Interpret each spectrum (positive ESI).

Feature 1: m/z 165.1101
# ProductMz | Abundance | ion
124.086 | 999 | C6H10N3+ (H4NNa lost)
165.110 | 167 | C6H14N4Na+ (precursor)
125.083 | 91 | 
148.089 | 81 | 
107.064 | 53 | 
83.058 | 42 | C2H8N2Na+ (C4H6N2 lost)
82.052 | 34 | 
122.067 | 32 | 
119.975 | 29 | 
84.040 | 27 | 
126.066 | 25 | 
107.011 | 24 | 
121.082 | 23 | 
Call: Tentative composition C6H14N4Na+. This spectrum alone may not be enough to confirm it. (p = 0.60). Retention time: 8.9 min.

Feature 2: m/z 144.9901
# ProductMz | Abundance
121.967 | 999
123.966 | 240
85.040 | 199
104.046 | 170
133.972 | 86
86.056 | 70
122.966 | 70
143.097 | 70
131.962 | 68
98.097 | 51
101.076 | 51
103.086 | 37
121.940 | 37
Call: Reads as inorganic or metal-containing ion. (p = 0.80). Retention time: 8.4 min.

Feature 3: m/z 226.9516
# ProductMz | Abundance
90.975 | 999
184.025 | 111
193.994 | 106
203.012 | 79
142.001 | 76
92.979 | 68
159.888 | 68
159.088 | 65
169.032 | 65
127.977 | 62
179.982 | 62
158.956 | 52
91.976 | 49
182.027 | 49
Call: Reads as salt cluster ion (C3HO4F3Na3+). A better scan would help confirm this. (p = 0.95). Retention time: 8.7 min.

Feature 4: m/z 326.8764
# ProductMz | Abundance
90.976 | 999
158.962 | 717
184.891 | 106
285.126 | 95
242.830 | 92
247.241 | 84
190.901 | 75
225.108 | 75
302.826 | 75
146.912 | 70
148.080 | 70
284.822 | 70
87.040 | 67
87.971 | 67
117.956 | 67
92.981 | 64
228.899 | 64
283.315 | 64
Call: Reads as inorganic or metal-containing ion. A better scan would help confirm this. (p = 0.70). Retention time: 9.0 min.

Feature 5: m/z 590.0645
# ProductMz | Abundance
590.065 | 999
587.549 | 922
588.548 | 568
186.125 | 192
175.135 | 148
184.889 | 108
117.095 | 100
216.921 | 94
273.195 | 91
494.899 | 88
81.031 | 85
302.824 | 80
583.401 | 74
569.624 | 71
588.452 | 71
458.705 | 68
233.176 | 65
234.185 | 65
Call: Reads as inorganic or metal-containing ion. (p = 0.80). Retention time: 8.8 min.

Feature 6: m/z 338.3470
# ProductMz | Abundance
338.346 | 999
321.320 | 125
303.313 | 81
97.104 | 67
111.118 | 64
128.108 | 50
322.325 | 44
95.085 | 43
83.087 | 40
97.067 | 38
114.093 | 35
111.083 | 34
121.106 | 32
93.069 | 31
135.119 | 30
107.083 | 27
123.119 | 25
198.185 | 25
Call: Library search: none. Formula: undetermined. Mass differences fit NH3 to 321.320. Small ions: 128.108 C7H14NO+, 114.093 C6H12NO+, 111.118 C8H15+, 93.069 C7H9+, 83.087 C6H11+. Retention time: 8.3 min.

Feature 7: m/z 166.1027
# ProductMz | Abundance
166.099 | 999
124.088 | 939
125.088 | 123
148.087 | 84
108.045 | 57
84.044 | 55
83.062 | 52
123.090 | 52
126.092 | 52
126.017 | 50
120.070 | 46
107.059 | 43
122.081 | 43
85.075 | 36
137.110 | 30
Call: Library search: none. Formula: undetermined. Retention time: 8.0 min.

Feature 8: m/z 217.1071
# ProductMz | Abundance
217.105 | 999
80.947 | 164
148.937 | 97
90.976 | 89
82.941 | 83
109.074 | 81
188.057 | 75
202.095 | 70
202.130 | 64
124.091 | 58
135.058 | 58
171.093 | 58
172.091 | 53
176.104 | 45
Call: Reads as inorganic or metal-containing ion. A better scan would help confirm this. (p = 0.73). Retention time: 9.0 min.

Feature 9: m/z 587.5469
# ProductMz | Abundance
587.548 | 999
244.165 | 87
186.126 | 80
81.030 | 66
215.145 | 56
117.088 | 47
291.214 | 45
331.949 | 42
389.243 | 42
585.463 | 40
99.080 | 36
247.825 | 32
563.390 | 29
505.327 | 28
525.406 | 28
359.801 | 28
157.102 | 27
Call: Tentative composition C36H72N2NaO2+. This ion alone may not settle the call. Retention time: 8.8 min.

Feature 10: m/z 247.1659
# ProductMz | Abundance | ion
124.088 | 999 | 
206.141 | 139 | 
80.946 | 130 | 
163.103 | 109 | 
189.056 | 104 | 
125.091 | 97 | 
124.063 | 69 | 
173.026 | 69 | 
190.097 | 65 | 
166.115 | 62 | 
173.117 | 62 | C9H17O3+ (C2H6N2O lost)
148.084 | 58 | 
202.846 | 58 | 
149.089 | 55 | 
107.968 | 46 | 
150.101 | 46 | 
107.950 | 44 | 
191.117 | 42 | 
Call: Tentative composition C11H23N2O4+. (p = 0.55). Retention time: 8.5 min.

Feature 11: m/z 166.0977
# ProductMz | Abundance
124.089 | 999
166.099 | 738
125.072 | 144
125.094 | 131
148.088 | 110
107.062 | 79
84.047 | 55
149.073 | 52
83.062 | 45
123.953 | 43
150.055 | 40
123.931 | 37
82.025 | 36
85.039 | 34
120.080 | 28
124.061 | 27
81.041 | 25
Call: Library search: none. Tentative formulas, best first: C8H12N3O+ 0.90. If right, neutral C8H11N3O, [M+H]+. If C8H12N3O+: fragments: 148.088 C8H10N3+, 125.072 C6H9N2O+. Mass differences fit H2O to 148.088. Retention time: 8.1 min.

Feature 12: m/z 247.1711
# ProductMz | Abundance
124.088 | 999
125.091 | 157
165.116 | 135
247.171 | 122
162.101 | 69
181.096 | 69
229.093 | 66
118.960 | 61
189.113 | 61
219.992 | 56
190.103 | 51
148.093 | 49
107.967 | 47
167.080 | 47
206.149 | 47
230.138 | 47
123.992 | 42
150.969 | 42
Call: Tentative composition C16H23O2+. A better scan would help confirm this. (p = 0.84). Retention time: 8.4 min.

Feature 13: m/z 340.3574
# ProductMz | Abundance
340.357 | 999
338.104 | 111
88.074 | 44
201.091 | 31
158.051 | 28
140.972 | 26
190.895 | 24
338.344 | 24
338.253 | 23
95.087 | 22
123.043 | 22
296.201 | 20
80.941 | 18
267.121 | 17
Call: Tentative composition C22H46NO+. A better scan would help confirm this. Retention time: 8.5 min.

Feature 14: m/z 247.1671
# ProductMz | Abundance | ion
124.088 | 999 | C6H10N3+
165.117 | 173 | 
107.970 | 99 | 
166.105 | 91 | 
247.171 | 84 | 
125.091 | 80 | 
206.156 | 64 | 
124.062 | 62 | 
80.944 | 49 | 
183.082 | 47 | 
158.012 | 37 | 
189.126 | 37 | 
189.098 | 31 | 
Call: Tentative composition C12H19N6+. (p = 0.82). Retention time: 8.1 min.

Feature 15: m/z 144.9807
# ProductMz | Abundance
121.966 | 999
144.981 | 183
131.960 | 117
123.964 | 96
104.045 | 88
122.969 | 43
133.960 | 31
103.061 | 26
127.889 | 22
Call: Reads as inorganic or metal-containing ion. (p = 0.80). Retention time: 9.0 min.

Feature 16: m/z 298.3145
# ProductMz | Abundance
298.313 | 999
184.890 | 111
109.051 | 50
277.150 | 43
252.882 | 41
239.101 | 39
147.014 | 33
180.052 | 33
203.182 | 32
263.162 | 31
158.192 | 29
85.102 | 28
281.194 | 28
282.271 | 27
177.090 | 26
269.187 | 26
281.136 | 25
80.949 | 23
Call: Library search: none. Formula: undetermined. Small ions: 85.102 C6H13+. Retention time: 8.1 min.

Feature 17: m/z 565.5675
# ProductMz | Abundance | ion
565.568 | 999 | C36H73N2O2+ (precursor)
310.311 | 598 | C20H40NO+
282.280 | 526 | C18H36NO+
299.305 | 141 | C18H39N2O+
327.338 | 117 | C20H43N2O+
281.297 | 105 | C18H37N2+
311.316 | 95 | 
309.328 | 92 | C20H41N2+
283.284 | 87 | 
563.383 | 43 | 
300.309 | 32 | 
562.333 | 29 | 
328.340 | 22 | 
184.890 | 20 | 
563.322 | 19 | 
362.923 | 17 | 
312.323 | 17 | 
158.965 | 13 | 
Call: [M+H]+ of C36H72N2O2; probably N-[2-(hexadecanoylamino)ethyl]octadecanamide, CCCCCCCCCCCCCCCCCC(=O)NCCNC(=O)CCCCCCCCCCCCCCC or a near isomer. (p = 0.72). Retention time: 8.9 min.
Candidates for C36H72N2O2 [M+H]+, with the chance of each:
  N-[2-(hexadecanoylamino)ethyl]octadecanamide, CCCCCCCCCCCCCCCCCC(=O)NCCNC(=O)CCCCCCCCCCCCCCC: 72%
  none of these: 28%

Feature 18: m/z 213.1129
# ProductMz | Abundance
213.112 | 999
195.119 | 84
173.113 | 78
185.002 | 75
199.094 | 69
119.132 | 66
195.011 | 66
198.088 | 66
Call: Tentative composition C12H13N4+. Retention time: 9.2 min.

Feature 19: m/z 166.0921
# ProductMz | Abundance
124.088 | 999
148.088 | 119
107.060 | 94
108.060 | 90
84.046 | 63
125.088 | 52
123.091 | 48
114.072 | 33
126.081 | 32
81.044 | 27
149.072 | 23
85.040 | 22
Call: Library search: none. Formula: undetermined. Retention time: 8.5 min.

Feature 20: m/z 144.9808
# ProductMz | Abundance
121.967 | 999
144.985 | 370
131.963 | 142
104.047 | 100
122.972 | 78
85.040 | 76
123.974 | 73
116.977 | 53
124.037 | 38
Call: Reads as inorganic or metal-containing ion. (p = 0.80). Retention time: 8.4 min.

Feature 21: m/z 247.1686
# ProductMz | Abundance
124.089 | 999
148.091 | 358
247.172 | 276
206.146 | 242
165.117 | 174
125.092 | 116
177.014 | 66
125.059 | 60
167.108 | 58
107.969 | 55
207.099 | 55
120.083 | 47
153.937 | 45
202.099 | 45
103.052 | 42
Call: Tentative composition C12H19N6+. A better scan would help confirm this. Some main peaks are unassigned, so the spectrum may be mixed. Retention time: 8.5 min.

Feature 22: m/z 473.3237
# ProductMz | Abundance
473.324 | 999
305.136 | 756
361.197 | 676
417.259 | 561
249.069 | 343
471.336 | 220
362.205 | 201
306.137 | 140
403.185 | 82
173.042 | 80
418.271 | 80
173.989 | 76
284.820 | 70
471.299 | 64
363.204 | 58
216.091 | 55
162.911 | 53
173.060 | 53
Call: Tentative composition C29H45O5+. A better scan would help confirm this. Retention time: 8.2 min.

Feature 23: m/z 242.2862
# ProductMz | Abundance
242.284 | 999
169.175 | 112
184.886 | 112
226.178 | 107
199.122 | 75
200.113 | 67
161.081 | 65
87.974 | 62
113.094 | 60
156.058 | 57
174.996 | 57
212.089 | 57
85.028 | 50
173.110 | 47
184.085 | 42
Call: Tentative composition C16H36N+. A better scan would help confirm this. Retention time: 8.5 min.

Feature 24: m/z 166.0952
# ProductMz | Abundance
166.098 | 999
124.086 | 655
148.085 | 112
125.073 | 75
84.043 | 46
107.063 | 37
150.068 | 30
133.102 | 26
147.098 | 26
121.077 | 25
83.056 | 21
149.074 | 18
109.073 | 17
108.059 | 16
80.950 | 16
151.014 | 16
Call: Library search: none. Tentative formulas, best first: C6H13N3NaO+ 0.08. Mass differences fit H2O to 148.085. Retention time: 9.1 min.

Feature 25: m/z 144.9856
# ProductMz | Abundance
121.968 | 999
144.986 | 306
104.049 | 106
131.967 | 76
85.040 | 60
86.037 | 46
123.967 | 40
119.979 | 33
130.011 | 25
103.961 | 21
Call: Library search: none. Formula: undetermined. Retention time: 8.5 min.

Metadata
Organism: Homo sapiens
Acquired on: impact
Clinical group: healthy
Method: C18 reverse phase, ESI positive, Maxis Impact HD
Material: feces
Extract: ethanol-water (9:1)
Time: day 0
Data set: Malawi Legume Study
